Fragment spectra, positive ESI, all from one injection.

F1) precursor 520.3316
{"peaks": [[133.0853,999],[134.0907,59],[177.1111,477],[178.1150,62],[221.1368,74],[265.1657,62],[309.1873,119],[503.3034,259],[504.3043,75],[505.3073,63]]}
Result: [M+NH4]+ of C22H46O12, probably undecaethylene glycol, OCCOCCOCCOCCOCCOCCOCCOCCOCCOCCOCCO. Likely class: Organooxygen compounds. RT = 1.4 min.
Ranked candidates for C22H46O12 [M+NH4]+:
- undecaethylene glycol, OCCOCCOCCOCCOCCOCCOCCOCCOCCOCCOCCO (0.85)
- something else (0.15)
Peaks:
- 503.3034 C22H47O12+ (loss of NH3)
- 221.1368 C10H21O5+ from *CCOCCOCCOCCOCCO
- 177.1111 C8H17O4+ from *CCOCCOCCOCCO
- 133.0853 C6H13O3+ from *CCOCCOCCO

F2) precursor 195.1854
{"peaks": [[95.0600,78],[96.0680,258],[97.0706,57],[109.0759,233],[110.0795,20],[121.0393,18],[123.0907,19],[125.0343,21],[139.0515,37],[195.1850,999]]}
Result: By mass alone: 109.0759 C6H9N2+, 95.0600 C5H7N2+. Candidate ion formulas, none certain: C12H23N2+, score 0.30. RT = 1.7 min

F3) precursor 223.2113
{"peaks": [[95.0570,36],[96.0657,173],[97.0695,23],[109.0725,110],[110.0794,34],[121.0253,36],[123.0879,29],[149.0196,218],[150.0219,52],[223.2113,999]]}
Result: Not annotated. RT = 1.9 min

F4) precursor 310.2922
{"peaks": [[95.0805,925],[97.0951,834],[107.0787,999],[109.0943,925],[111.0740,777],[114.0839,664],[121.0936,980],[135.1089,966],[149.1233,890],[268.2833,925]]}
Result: Mass differences fit C2H2O to 268.2833. RT = 2.8 min

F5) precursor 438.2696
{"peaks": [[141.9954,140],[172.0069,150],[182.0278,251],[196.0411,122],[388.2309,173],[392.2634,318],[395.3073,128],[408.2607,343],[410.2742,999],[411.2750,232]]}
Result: Mass differences fit CO to 410.2742, CH2O to 408.2607, CH2O2 to 392.2634. RT = 3.1 min

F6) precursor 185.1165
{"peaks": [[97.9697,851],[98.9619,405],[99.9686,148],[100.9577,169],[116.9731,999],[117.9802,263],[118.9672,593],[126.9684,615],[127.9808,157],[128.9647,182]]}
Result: Tentative composition C10H17O3+. This spectrum alone may not be enough to confirm it. Much of the strong signal is not assigned to this ion. RT = 3.1 min

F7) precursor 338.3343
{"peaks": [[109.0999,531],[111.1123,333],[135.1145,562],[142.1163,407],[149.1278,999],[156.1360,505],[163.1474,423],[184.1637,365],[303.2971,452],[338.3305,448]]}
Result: Mass differences fit H2O + NH3 to 303.2971. RT = 6.6 min

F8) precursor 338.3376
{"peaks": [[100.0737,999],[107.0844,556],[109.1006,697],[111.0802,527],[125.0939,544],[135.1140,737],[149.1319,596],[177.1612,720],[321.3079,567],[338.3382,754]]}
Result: By mass alone: 109.1006 C8H13+. RT = 6.6 min

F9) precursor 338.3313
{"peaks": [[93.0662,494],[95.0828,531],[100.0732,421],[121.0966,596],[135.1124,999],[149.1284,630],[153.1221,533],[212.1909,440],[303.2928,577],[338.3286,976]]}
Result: Mass differences fit H2O + NH3 to 303.2928. RT = 6.9 min

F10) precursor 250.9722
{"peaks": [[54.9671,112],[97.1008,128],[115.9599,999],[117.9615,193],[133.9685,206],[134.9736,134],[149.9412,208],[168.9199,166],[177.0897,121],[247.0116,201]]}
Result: Unknown. RT = 7.7 min

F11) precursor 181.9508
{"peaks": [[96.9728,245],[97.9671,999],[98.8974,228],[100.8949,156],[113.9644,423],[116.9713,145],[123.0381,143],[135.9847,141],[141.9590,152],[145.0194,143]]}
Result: Unassigned. RT = 7.8 min

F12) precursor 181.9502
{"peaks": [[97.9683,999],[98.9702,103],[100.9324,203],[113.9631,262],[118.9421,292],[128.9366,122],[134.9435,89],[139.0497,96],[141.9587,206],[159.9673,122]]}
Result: Likely inorganic or metal-containing ion. RT = 8.5 min

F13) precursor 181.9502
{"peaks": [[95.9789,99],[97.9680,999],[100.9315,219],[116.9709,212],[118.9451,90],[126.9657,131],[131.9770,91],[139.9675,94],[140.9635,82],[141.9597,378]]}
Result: Likely inorganic or metal-containing ion. RT = 15.5 min

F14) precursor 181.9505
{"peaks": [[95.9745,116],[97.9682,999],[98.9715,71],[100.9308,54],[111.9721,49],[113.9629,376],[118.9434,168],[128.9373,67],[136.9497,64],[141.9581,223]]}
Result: Likely inorganic or metal-containing ion. RT = 16.7 min

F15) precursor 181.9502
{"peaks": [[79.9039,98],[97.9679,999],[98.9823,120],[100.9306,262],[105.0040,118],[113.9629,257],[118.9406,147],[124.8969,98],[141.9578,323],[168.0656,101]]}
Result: Likely inorganic or metal-containing ion. RT = 17.2 min

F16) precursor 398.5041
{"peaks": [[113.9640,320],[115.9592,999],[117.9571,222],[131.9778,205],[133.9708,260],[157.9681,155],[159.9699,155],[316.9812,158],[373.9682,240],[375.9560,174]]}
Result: Likely inorganic or metal-containing ion. A better scan would help confirm this. RT = 17.3 min

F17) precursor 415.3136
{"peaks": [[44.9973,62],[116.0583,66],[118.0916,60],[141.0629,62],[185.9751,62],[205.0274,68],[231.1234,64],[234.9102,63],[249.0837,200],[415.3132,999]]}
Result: No confident match or formula. RT = 19.0 min

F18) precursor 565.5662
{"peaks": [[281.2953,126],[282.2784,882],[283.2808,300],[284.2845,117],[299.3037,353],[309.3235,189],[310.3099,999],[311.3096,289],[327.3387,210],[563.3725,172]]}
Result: Likely formula C36H72N2O2 ([M+H]+, ion C36H73N2O2+). RT = 19.1 min.
Ranked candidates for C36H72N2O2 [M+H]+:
- N-[2-(hexadecanoylamino)ethyl]octadecanamide, CCCCCCCCCCCCCCCCCC(=O)NCCNC(=O)CCCCCCCCCCCCCCC (0.29)
- N-[4-(hexadecanoylamino)butyl]hexadecanamide, CCCCCCCCCCCCCCCC(=O)NCCCCNC(=O)CCCCCCCCCCCCCCC (0.13)
- something else (0.58)
Peaks:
- 327.3387 C20H43N2O+
- 310.3099 C20H40NO+
- 309.3235 C20H41N2+
- 299.3037 C18H39N2O+
- 282.2784 C18H36NO+
- 281.2953 C18H37N2+

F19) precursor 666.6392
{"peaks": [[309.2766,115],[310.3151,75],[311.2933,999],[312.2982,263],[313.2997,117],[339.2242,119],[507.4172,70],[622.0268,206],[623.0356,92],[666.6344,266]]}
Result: Tentative composition C42H84NO4+. RT = 19.1 min.
Peaks:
- 666.6344 C42H84NO4+ (precursor)
- 311.2933 C20H39O2+
- 309.2766 C20H37O2+

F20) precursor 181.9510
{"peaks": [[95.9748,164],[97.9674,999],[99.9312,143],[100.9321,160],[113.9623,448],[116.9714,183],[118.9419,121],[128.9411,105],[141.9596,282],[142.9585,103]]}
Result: Likely inorganic or metal-containing ion. RT = 19.4 min

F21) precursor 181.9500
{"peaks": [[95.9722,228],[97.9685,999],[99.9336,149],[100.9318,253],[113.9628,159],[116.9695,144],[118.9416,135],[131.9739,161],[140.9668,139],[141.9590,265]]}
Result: Likely inorganic or metal-containing ion. RT = 19.5 min

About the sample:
Acquired on: maXis
Study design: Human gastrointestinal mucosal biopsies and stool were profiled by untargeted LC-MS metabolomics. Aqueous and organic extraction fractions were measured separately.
Run details: run type: blank; method: aqueous extract, maXis
Data set: Human dataset
Repository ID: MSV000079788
